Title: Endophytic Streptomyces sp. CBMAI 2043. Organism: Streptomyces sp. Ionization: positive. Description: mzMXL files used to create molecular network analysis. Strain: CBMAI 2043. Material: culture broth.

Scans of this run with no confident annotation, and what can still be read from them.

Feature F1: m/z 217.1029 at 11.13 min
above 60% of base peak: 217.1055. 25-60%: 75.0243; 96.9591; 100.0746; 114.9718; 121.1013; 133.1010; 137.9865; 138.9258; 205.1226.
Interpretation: Low-mass fragments fit 133.1010 C10H13+. No formula scored well. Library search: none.

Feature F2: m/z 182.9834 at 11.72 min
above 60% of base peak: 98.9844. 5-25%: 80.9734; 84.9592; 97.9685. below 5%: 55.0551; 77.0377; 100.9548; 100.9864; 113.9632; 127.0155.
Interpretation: Reads as inorganic or metal-containing ion.

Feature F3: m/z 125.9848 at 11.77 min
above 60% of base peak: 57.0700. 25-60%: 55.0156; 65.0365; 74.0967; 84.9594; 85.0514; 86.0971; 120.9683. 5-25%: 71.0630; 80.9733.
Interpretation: No formula scored well. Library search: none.

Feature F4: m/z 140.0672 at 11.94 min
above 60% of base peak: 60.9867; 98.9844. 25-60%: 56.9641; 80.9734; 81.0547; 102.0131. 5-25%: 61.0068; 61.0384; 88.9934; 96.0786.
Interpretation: Precursor loses CO2 to 96.0786. No formula scored well. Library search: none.

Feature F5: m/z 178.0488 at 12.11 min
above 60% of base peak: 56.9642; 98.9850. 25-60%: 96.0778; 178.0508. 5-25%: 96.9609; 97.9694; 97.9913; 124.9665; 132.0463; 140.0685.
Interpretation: Likely calcium adduct ion: CaC3H12N3O3+.

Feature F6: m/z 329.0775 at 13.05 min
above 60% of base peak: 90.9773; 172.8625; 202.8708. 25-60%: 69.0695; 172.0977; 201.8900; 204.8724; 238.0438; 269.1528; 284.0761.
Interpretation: Low-mass fragments fit 69.0695 C5H9+. No formula scored well. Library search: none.

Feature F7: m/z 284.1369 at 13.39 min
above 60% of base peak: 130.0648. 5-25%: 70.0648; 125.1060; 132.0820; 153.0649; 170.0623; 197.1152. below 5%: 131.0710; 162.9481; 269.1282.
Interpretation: cyclo(L-Trp-L-Pro), O=C1NC(Cc2c[nH]c3ccccc23)C(=O)N2CCCC12 or a close isomer (C16H17N3O2, [M+H]+). This scan alone may not settle the call.
Possible structures for C16H17N3O2 [M+H]+ (probability): cyclo(L-Trp-L-Pro), O=C1NC(Cc2c[nH]c3ccccc23)C(=O)N2CCCC12: 0.92; not listed: 0.08

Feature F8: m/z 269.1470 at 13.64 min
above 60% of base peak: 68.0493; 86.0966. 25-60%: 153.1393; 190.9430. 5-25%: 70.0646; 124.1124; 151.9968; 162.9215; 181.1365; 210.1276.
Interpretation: Ion C13H21N2O4+, likely [M+H]+ of C13H20N2O4; structure open.

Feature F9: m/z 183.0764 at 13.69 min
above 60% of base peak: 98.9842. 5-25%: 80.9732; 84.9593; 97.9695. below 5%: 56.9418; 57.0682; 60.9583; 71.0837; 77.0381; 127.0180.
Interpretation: Fragments: 98.9842 H4O4P+, 80.9732 H2O3P+. Tentatively Triethyl phosphate, CCOP(=O)(OCC)OCC or a related isomer (C6H15O4P, [M+H]+). Class: Organic phosphoric acids and derivatives.
Possible structures for C6H15O4P [M+H]+ (probability): Triethyl phosphate, CCOP(=O)(OCC)OCC: 0.39; not listed: 0.61

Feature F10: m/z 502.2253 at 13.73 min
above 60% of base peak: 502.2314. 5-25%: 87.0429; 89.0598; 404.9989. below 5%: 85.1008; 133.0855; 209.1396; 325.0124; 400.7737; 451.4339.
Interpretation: Low-mass fragments fit 89.0598 C4H9O2+, 85.1008 C6H13+. Commonly read as 89.0598 (polyethylene glycol unit), though other structures fit. No formula scored well. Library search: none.

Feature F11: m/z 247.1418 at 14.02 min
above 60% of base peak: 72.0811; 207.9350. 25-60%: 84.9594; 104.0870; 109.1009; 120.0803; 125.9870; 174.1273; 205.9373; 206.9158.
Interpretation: Low-mass fragments fit 174.1273 C12H16N+, 120.0803 C8H10N+, 109.1009 C8H13+, 72.0811 C4H10N+. Commonly read as 120.0803 (phenylalanine immonium), though other structures fit. No formula scored well. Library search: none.

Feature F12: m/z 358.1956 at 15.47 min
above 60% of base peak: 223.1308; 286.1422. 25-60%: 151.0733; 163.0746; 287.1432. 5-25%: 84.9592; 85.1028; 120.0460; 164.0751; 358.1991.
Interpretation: Tentative composition C16H28N3O6+. The call may need more than this one scan.

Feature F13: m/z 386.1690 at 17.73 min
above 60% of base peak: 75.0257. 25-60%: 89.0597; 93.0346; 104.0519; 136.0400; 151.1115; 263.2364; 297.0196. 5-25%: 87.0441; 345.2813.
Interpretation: Low-mass fragments fit 89.0597 C4H9O2+, 87.0441 C4H7O2+. Commonly read as 89.0597 (polyethylene glycol unit), though other structures fit. No formula scored well. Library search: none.

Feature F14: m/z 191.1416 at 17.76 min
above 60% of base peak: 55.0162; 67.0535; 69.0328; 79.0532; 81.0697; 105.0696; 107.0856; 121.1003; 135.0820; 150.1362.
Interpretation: Fragments: 107.0856 C8H11+, 105.0696 C8H9+, 81.0697 C6H9+, 69.0328 C4H5O+. The ion is C13H19O+.

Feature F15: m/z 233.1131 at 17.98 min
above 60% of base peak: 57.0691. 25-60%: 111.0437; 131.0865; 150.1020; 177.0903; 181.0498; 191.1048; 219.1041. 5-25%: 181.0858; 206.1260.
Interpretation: Precursor loses C2H2O to 191.1048. Low-mass fragments fit 150.1020 C8H12N3+, 131.0865 C10H11+, 57.0691 C4H9+. No formula scored well. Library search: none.

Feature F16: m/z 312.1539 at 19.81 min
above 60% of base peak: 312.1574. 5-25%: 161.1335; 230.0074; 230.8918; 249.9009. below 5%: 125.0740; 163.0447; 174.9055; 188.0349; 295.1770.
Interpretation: No formula scored well. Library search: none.

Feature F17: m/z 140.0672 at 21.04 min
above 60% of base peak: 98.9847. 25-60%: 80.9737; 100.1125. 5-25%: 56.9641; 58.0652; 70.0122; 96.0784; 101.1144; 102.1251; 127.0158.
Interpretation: Tentative composition C5H11NNaO2+. The call may need more than this one scan. Some main peaks are unassigned, so the spectrum may be mixed.

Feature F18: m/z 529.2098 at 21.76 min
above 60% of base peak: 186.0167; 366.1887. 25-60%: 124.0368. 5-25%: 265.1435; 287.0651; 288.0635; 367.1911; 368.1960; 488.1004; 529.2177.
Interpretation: Tentatively Antimycin A4a, CCCCC1C(=O)OC(C)C(NC(=O)c2cccc(NC=O)c2O)C(=O)OC(C)C1OC(=O)C(C)C or a related isomer (C25H34N2O9, [M+Na]+). Class: Benzene and substituted derivatives.
Possible structures for C25H34N2O9 [M+Na]+ (probability): Antimycin A4a, CCCCC1C(=O)OC(C)C(NC(=O)c2cccc(NC=O)c2O)C(=O)OC(C)C1OC(=O)C(C)C: 0.18; Antimycin A4, CCCCC1C(=O)OC(C)C(NC(=O)c2cccc(NC=O)c2O)C(=O)OC(C)C1OC(=O)CCC: 0.18; CCCCC1C(=O)OC(C)C(NC(=O)c2cccc(NC=O)c2O)C(=O)OCC1OC(=O)CC(C)C: 0.03; not listed: 0.61

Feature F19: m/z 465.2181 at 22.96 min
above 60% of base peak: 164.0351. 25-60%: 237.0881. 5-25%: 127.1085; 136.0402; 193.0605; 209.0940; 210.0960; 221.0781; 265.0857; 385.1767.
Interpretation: Fragments: 385.1767 C21H25N2O5+, 237.0881 C11H13N2O4+, 164.0351 C8H6NO3+, 136.0402 C7H6NO2+. Ion C23H33N2O8+, likely [M+H]+ of C23H32N2O8; structure open. Class: Benzene and substituted derivatives.
Possible structures for C23H32N2O8 [M+H]+ (probability): Kitamycin A, CCCCCCC1C(=O)OC(C)C(NC(=O)c2cccc(NC=O)c2O)C(=O)OC(C)C1O: 0.19; Kitamycin B, CC(C)CCCC1C(=O)OC(C)C(NC(=O)c2cccc(NC=O)c2O)C(=O)OC(C)C1O: 0.14; CCC(C)CCC1C(=O)OC(C)C(NC(=O)c2cccc(NC=O)c2O)C(=O)OC(C)C1O: 0.06; CCCCC1C(=O)OCC(NC(=O)c2cccc(NC=O)c2O)COCC1OC(=O)C(C)C: 0.04; CCCCC1COCC(NC(=O)c2cccc(NC=O)c2O)C(=O)OCC1OC(=O)C(C)C: 0.03; not listed: 0.54

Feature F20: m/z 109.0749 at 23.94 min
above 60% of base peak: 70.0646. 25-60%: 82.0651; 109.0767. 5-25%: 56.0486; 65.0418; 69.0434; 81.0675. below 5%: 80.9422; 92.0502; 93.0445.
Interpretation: Precursor loses HCN to 82.0651. Main product ions: 92.0502 C6H6N+, 82.0651 C5H8N+, 70.0646 C4H8N+, 56.0486 C3H6N+. Ion C6H9N2+, likely [M+H]+ of C6H8N2; structure open.
Possible structures for C6H8N2 [M+H]+ (probability): 2,5-dimethylpyrazine, Cc1cnc(C)cn1: 0.43; not listed: 0.57

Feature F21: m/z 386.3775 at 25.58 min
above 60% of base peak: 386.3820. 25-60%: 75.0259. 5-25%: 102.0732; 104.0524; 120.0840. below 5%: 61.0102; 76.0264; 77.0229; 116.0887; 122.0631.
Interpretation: Candidate ion formulas, none certain: C24H52NS+ 0.08. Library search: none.

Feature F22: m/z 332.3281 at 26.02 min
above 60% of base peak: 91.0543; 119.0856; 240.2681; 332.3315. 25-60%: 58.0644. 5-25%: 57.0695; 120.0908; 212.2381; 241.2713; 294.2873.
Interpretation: Main product ions: 240.2681 C16H34N+, 212.2381 C14H30N+, 119.0856 C9H11+, 91.0543 C7H7+, 58.0644 C3H8N+, 57.0695 C4H9+. Tentative composition C23H42N+.
Possible structures for C23H42N [M]+ (probability): dodecyl-[(4-ethylphenyl)methyl]-dimethylazanium, CCCCCCCCCCCC[N+](C)(C)Cc1ccc(CC)cc1: 0.27; Benzyl-dimethyl-tetradecylammonium, CCCCCCCCCCCCCC[N+](C)(C)Cc1ccccc1: 0.08; dodecyl-dimethyl-(1-phenylpropan-2-yl)azanium, CCCCCCCCCCCC[N+](C)(C)C(C)Cc1ccccc1: 0.06; not listed: 0.59

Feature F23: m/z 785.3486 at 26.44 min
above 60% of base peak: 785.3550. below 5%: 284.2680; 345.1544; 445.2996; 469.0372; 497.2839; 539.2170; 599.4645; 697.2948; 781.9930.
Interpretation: Tentative composition C36H58NaO17+. This scan alone may not settle the call.

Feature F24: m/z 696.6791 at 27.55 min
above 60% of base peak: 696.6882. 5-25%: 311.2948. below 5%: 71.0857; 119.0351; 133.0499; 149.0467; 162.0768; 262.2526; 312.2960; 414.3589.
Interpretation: Low-mass fragments fit 71.0857 C5H11+. No formula scored well. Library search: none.

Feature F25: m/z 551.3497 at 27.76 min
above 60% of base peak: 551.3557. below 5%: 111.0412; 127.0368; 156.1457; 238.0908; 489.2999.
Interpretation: The ion is C29H52NaO8+. Another ion of the same compound would help confirm this.

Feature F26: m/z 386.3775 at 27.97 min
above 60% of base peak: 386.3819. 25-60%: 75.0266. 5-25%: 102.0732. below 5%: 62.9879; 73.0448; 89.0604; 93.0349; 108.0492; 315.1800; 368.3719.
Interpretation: Precursor loses H2O to 368.3719. Low-mass fragments fit 89.0604 C4H9O2+. No formula scored well. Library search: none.
